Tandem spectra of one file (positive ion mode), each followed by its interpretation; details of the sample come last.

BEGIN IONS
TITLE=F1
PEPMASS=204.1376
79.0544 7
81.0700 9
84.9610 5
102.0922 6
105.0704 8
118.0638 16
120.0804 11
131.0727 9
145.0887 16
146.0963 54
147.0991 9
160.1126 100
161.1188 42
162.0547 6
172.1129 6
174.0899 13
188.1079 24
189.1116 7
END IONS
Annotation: Likely formula C13H17NO ([M+H]+, ion C13H18NO+). Observed at 5.7 min.

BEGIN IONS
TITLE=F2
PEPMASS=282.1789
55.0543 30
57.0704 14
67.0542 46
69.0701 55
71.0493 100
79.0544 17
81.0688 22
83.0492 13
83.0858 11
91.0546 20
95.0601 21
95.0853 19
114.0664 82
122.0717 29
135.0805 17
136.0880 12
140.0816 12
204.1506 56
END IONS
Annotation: Tentative composition C14H24N3O3+. The call may need more than this one scan. Observed at 6.0 min.

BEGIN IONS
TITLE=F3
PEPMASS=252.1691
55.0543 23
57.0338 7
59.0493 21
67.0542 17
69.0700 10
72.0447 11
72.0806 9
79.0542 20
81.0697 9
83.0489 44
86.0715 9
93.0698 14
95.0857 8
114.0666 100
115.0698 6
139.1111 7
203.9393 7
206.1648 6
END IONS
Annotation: By mass alone: 93.0698 C7H9+, 79.0542 C6H7+, 72.0806 C4H10N+, 72.0447 C3H6NO+, 69.0700 C5H9+, 67.0542 C5H7+, 59.0493 C3H7O+, 55.0543 C4H7+. Tentative formulas, best first: C13H22N3O2+ 0.88. If right, neutral C13H21N3O2, [M+H]+. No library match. Observed at 6.1 min.

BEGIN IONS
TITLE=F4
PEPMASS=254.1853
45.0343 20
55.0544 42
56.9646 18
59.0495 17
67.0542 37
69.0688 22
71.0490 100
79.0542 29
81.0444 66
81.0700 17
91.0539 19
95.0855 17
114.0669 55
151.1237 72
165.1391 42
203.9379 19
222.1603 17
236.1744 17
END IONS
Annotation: Mass differences fit CH4O to 222.1603. Tentative composition C13H24N3O2+. The call may need more than this one scan. Observed at 6.4 min.

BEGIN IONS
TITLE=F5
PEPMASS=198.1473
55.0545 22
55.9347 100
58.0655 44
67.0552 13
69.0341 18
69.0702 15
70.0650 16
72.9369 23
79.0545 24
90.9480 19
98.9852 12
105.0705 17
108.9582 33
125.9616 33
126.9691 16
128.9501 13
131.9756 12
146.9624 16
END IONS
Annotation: Tentative composition C11H20NO2+. Much of the strong signal is not assigned to this ion. Observed at 6.5 min.

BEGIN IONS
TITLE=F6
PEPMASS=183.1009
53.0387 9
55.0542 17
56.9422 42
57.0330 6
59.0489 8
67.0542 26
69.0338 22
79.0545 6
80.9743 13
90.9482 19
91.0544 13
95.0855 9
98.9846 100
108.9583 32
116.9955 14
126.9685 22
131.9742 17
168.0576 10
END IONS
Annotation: Tentative composition C10H15O3+. Much of the strong signal is not assigned to this ion. Observed at 6.6 min.

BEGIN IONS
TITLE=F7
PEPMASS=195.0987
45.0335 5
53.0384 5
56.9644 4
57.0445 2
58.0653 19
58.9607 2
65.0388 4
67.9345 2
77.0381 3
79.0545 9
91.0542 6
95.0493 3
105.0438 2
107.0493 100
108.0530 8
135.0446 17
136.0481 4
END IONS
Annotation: By mass alone: 58.0653 C3H8N+, 53.0384 C4H5+, 45.0335 C2H5O+. Formula: undetermined. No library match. Observed at 6.6 min.

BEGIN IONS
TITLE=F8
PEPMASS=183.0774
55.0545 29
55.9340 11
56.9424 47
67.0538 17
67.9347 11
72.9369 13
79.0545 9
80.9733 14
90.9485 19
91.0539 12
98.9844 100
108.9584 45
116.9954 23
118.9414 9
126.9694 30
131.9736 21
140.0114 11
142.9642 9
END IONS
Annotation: Tentative composition C6H16O4P+. Much of the strong signal is not assigned to this ion. Observed at 6.6 min.

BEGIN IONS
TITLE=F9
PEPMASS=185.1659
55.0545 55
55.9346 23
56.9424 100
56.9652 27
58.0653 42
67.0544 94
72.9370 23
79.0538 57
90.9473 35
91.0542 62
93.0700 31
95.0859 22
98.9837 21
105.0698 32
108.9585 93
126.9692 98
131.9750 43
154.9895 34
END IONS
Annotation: By mass alone: 95.0859 C7H11+, 67.0544 C5H7+, 58.0653 C3H8N+, 55.0545 C4H7+. Formula: undetermined. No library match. Observed at 6.7 min.

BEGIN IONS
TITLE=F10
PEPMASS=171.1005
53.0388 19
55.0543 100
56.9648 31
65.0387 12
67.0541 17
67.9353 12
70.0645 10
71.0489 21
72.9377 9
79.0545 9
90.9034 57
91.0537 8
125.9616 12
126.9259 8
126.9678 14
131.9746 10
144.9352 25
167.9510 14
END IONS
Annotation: By mass alone: 79.0545 C6H7+, 67.0541 C5H7+, 65.0387 C5H5+, 55.0543 C4H7+, 53.0388 C4H5+. Formula: undetermined. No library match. Observed at 6.8 min.

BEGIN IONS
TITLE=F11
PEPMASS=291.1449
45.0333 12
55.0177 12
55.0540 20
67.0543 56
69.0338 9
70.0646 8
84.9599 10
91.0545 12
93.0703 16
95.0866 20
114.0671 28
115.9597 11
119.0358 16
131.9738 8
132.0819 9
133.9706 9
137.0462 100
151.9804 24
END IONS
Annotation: By mass alone: 93.0703 C7H9+, 91.0545 C7H7+, 70.0646 C4H8N+, 69.0338 C4H5O+, 67.0543 C5H7+, 55.0540 C4H7+, 55.0177 C3H3O+, 45.0333 C2H5O+. Formula: undetermined. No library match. Observed at 6.8 min.

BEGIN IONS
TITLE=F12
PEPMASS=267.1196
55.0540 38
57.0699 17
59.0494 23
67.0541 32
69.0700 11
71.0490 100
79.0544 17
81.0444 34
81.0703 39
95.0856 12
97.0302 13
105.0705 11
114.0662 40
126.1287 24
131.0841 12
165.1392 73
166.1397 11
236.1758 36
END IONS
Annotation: Tentative composition C14H19O5+. The call may need more than this one scan. Observed at 6.9 min.

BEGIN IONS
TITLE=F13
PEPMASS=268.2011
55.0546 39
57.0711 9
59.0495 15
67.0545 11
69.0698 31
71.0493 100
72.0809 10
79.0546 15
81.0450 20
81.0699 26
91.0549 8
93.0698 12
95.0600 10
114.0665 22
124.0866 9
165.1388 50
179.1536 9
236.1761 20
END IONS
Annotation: Mass differences fit CH4O to 236.1761. By mass alone: 165.1388 C10H17N2+, 114.0665 C4H8N3O+, 81.0699 C6H9+, 81.0450 C4H5N2+, 71.0493 C4H7O+, 69.0698 C5H9+, 59.0495 C3H7O+, 55.0546 C4H7+. Tentative formulas, best first: C14H26N3O2+ 0.56. If right, neutral C14H25N3O2, [M+H]+. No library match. Observed at 6.9 min.

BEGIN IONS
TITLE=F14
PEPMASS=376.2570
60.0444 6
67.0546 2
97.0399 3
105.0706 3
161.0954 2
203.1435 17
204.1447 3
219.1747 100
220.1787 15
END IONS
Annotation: By mass alone: 60.0444 C2H6NO+. Tentative formulas, best first: C21H34N3O3+ 0.64. If right, neutral C21H33N3O3, [M+H]+. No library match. Observed at 7.1 min.

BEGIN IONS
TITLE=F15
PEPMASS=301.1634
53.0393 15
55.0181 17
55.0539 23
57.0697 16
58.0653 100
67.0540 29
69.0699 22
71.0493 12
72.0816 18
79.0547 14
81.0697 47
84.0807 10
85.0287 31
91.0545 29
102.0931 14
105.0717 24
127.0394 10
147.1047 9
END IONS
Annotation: By mass alone: 91.0545 C7H7+, 85.0287 C4H5O2+, 81.0697 C6H9+, 72.0816 C4H10N+, 69.0699 C5H9+, 67.0540 C5H7+, 58.0653 C3H8N+, 55.0539 C4H7+. Commonly read as 91.0545 (benzyl or tropylium), though other structures fit. Tentative formulas, best first: C16H21N4O2+ 0.52. If right, neutral C16H20N4O2, [M+H]+. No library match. Observed at 7.1 min.

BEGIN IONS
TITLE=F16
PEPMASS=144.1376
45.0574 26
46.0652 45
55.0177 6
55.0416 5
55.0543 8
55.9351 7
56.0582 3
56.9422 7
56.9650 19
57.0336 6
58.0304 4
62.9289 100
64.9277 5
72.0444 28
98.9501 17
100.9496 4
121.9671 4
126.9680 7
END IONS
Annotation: Tentative composition C8H18NO+. Much of the strong signal is not assigned to this ion. Observed at 7.1 min.

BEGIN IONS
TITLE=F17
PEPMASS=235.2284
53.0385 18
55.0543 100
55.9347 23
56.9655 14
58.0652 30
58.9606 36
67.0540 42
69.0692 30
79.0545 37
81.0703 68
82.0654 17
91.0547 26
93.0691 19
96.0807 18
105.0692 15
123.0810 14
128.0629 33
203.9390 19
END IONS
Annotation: Formula: undetermined. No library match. Observed at 7.2 min.

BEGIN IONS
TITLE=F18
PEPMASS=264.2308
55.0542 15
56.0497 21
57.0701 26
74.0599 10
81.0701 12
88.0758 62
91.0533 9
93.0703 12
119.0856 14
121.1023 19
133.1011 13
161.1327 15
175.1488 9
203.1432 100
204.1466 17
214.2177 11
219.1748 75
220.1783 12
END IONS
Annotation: Mass differences fit C2H7N to 219.1748. Composition C17H30NO+; not identified further. Observed at 7.2 min.

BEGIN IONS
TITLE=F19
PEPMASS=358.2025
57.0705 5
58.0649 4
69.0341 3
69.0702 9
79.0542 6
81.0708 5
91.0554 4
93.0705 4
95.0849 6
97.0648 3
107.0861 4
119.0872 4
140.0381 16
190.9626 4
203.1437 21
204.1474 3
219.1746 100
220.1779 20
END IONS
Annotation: By mass alone: 79.0542 C6H7+, 69.0702 C5H9+, 57.0705 C4H9+. Tentative formulas, best first: C18H32NO4S+ 0.58. If right, neutral C18H31NO4S, [M+H]+. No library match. Observed at 7.3 min.

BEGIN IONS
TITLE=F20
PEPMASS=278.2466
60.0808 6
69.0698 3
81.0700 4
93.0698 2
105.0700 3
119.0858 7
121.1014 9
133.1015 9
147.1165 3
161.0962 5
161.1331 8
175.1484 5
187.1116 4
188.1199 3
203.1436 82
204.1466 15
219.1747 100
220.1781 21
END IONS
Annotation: Mass differences fit C3H9N to 219.1747. Tentative composition C18H32NO+. Much of the strong signal is not assigned to this ion. Observed at 7.3 min.

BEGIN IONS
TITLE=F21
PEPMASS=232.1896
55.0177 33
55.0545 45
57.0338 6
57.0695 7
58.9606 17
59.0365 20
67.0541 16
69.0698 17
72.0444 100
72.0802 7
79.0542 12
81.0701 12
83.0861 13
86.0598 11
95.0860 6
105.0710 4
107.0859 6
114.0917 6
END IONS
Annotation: Likely formula C12H25NO3 ([M+H]+, ion C12H26NO3+). Observed at 7.5 min.

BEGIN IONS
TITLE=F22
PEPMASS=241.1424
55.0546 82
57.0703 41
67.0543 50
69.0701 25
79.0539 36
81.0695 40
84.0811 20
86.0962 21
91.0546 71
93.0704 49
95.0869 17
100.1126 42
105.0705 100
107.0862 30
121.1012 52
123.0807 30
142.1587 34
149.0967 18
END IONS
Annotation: Mass differences fit C6H10O4 to 95.0869. By mass alone: 121.1012 C9H13+, 105.0705 C8H9+, 100.1126 C6H14N+, 93.0704 C7H9+, 91.0546 C7H7+, 67.0543 C5H7+, 57.0703 C4H9+, 55.0546 C4H7+. Commonly read as 91.0546 (benzyl or tropylium), though other structures fit. Formula: undetermined. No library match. Observed at 7.6 min.

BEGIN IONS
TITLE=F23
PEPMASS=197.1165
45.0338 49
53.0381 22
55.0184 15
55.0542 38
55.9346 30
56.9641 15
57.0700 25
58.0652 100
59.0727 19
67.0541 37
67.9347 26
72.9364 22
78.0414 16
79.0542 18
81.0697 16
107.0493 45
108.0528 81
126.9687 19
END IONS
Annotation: Tentative composition C11H17O3+. Much of the strong signal is not assigned to this ion. Observed at 7.7 min.

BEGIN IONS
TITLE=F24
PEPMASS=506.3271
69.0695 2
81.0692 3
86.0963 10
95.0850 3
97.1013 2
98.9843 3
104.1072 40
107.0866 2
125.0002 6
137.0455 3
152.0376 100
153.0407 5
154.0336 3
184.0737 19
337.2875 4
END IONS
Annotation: By mass alone: 104.1072 C5H14NO+, 86.0963 C5H12N+. Commonly read as 104.1072 (choline), though other structures fit. Formula: undetermined. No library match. Observed at 7.9 min.

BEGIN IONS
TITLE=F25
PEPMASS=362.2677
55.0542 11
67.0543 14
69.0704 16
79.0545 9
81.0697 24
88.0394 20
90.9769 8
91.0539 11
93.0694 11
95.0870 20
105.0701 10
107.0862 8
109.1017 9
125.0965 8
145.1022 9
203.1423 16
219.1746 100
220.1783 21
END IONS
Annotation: Tentative composition C22H36NO3+. Observed at 8.2 min.

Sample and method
Sample origin: Scopalina hapalia
Sample metadata: extract: dichloromethane-methanol (1:1) crude extract; material: marine sponge; method: UHPLC-HRMS/MS positive mode
Project: Scopalina crude extracts
Repository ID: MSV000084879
